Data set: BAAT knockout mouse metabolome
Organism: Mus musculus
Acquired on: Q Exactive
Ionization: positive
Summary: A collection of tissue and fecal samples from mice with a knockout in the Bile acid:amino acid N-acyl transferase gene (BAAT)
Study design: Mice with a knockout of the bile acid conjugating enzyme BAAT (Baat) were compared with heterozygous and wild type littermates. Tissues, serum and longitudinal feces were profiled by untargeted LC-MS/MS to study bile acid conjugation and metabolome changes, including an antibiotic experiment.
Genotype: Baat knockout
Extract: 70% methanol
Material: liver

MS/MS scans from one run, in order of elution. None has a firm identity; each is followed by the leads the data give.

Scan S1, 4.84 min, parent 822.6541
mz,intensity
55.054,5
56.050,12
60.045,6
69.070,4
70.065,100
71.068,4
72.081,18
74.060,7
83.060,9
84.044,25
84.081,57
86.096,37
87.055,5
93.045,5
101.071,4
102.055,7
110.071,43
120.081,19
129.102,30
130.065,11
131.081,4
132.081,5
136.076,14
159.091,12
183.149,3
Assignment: Low-mass fragments fit 159.091 C10H11N2+, 136.076 C8H10NO+, 132.081 C9H10N+, 130.065 C9H8N+, 110.071 C5H8N3+, 102.055 C4H8NO2+, 93.045 C5H5N2+, 86.096 C5H12N+, 84.081 C5H10N+, 84.044 C4H6NO+, 83.060 C4H7N2+, 74.060 C3H8NO+, 72.081 C4H10N+, 70.065 C4H8N+, 60.045 C2H6NO+, 56.050 C3H6N+, 55.054 C4H7+.

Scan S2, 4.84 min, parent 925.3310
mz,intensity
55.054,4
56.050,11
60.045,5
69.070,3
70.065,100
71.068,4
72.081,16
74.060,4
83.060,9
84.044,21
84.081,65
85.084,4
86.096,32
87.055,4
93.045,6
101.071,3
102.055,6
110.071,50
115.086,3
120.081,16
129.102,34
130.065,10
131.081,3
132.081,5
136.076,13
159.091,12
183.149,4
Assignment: Low-mass fragments fit 159.091 C10H11N2+, 136.076 C8H10NO+, 130.065 C9H8N+, 110.071 C5H8N3+, 102.055 C4H8NO2+, 93.045 C5H5N2+, 86.096 C5H12N+, 84.081 C5H10N+, 84.044 C4H6NO+, 83.060 C4H7N2+, 72.081 C4H10N+, 70.065 C4H8N+, 60.045 C2H6NO+, 56.050 C3H6N+.

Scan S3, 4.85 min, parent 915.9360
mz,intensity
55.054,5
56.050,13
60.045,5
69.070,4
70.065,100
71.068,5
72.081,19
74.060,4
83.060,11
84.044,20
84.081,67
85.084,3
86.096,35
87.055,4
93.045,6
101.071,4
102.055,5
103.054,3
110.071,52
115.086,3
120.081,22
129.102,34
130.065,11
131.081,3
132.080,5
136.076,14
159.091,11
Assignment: Low-mass fragments fit 159.091 C10H11N2+, 136.076 C8H10NO+, 130.065 C9H8N+, 110.071 C5H8N3+, 102.055 C4H8NO2+, 93.045 C5H5N2+, 86.096 C5H12N+, 84.081 C5H10N+, 84.044 C4H6NO+, 83.060 C4H7N2+, 72.081 C4H10N+, 70.065 C4H8N+, 60.045 C2H6NO+, 56.050 C3H6N+.

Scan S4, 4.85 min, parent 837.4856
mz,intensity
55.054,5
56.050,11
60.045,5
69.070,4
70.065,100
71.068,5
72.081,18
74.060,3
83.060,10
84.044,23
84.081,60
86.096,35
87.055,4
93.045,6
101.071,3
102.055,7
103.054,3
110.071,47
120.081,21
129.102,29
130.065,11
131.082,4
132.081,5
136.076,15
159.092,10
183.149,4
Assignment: Low-mass fragments fit 159.092 C10H11N2+, 136.076 C8H10NO+, 132.081 C9H10N+, 130.065 C9H8N+, 110.071 C5H8N3+, 102.055 C4H8NO2+, 93.045 C5H5N2+, 86.096 C5H12N+, 84.081 C5H10N+, 84.044 C4H6NO+, 83.060 C4H7N2+, 72.081 C4H10N+, 70.065 C4H8N+, 60.045 C2H6NO+, 56.050 C3H6N+.

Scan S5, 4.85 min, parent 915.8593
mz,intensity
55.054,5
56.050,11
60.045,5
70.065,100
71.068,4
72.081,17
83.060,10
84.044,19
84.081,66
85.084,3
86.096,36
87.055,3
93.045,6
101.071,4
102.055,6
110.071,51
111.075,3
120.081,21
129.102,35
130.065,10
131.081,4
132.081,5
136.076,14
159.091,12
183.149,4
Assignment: Low-mass fragments fit 159.091 C10H11N2+, 136.076 C8H10NO+, 132.081 C9H10N+, 130.065 C9H8N+, 110.071 C5H8N3+, 102.055 C4H8NO2+, 93.045 C5H5N2+, 86.096 C5H12N+, 84.081 C5H10N+, 84.044 C4H6NO+, 83.060 C4H7N2+, 72.081 C4H10N+, 70.065 C4H8N+, 60.045 C2H6NO+, 56.050 C3H6N+.

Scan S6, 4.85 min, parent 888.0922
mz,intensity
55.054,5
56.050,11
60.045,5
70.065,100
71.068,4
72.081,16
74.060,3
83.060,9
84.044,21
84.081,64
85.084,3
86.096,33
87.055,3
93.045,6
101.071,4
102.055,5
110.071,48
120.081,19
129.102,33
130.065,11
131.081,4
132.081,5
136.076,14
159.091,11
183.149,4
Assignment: Low-mass fragments fit 159.091 C10H11N2+, 136.076 C8H10NO+, 130.065 C9H8N+, 110.071 C5H8N3+, 102.055 C4H8NO2+, 93.045 C5H5N2+, 86.096 C5H12N+, 84.081 C5H10N+, 84.044 C4H6NO+, 83.060 C4H7N2+, 72.081 C4H10N+, 70.065 C4H8N+, 60.045 C2H6NO+, 56.050 C3H6N+.

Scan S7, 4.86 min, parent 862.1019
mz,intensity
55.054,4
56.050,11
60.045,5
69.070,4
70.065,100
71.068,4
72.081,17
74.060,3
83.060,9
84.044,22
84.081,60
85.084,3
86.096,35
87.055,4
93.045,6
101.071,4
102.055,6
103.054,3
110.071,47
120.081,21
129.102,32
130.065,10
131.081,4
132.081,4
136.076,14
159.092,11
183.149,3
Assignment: Low-mass fragments fit 159.092 C10H11N2+, 136.076 C8H10NO+, 130.065 C9H8N+, 110.071 C5H8N3+, 102.055 C4H8NO2+, 93.045 C5H5N2+, 86.096 C5H12N+, 84.081 C5H10N+, 84.044 C4H6NO+, 83.060 C4H7N2+, 72.081 C4H10N+, 70.065 C4H8N+, 60.045 C2H6NO+, 56.050 C3H6N+.

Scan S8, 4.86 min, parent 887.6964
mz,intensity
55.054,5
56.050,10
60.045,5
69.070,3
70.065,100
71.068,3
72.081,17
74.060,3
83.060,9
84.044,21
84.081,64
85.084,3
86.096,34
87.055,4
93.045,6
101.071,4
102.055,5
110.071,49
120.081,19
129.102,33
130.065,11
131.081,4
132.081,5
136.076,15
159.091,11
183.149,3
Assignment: Low-mass fragments fit 159.091 C10H11N2+, 136.076 C8H10NO+, 132.081 C9H10N+, 130.065 C9H8N+, 110.071 C5H8N3+, 102.055 C4H8NO2+, 93.045 C5H5N2+, 86.096 C5H12N+, 84.081 C5H10N+, 84.044 C4H6NO+, 83.060 C4H7N2+, 72.081 C4H10N+, 70.065 C4H8N+, 56.050 C3H6N+.
